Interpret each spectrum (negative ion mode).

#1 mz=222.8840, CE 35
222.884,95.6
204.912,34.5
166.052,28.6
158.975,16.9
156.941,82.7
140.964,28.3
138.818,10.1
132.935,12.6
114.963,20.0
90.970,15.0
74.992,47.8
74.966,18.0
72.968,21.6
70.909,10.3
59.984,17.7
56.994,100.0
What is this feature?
Likely inorganic or metal-containing ion. Eluted at 1195 s.

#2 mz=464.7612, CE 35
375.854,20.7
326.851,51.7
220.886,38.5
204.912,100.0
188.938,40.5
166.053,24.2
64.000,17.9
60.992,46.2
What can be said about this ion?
Likely inorganic or metal-containing ion. Eluted at 1198 s.

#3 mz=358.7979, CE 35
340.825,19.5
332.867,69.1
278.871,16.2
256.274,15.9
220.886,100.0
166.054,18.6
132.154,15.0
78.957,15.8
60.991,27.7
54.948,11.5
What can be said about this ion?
Likely inorganic or metal-containing ion. Eluted at 1202 s.

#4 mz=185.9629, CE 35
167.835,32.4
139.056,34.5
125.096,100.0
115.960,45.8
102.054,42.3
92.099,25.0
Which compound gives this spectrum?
Likely inorganic or metal-containing ion. This scan alone may not settle the call. Eluted at 1205 s.

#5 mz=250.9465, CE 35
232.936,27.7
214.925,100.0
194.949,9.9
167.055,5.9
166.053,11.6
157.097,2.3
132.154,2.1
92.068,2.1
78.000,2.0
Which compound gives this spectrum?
Likely inorganic or metal-containing ion. Eluted at 1216 s.

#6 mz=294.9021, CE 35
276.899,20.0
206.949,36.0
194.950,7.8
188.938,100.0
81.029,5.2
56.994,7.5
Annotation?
Likely inorganic or metal-containing ion. Eluted at 1216 s.

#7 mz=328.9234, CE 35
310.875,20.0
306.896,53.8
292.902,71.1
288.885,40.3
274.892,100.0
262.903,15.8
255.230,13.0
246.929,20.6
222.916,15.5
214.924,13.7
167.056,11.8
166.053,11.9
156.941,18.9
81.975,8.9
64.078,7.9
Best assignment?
Likely inorganic or metal-containing ion. Eluted at 1219 s.

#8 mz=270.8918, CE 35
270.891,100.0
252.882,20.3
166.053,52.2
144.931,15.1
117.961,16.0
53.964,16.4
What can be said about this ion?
Likely inorganic or metal-containing ion. Eluted at 1219 s.

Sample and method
Source: Mus musculus
MS platform: Thermo Q Exactive Orbitrap
Preparation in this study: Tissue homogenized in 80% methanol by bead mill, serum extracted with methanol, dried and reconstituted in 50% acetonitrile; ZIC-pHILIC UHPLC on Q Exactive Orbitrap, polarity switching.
Treatment: 13C-glucose infusion of dam for 3 hours
Material: fetal heart
Time: embryonic day 12
Genotype: Akita diabetic dam
Health: diabetic pregnancy (hyperglycemic)
Project: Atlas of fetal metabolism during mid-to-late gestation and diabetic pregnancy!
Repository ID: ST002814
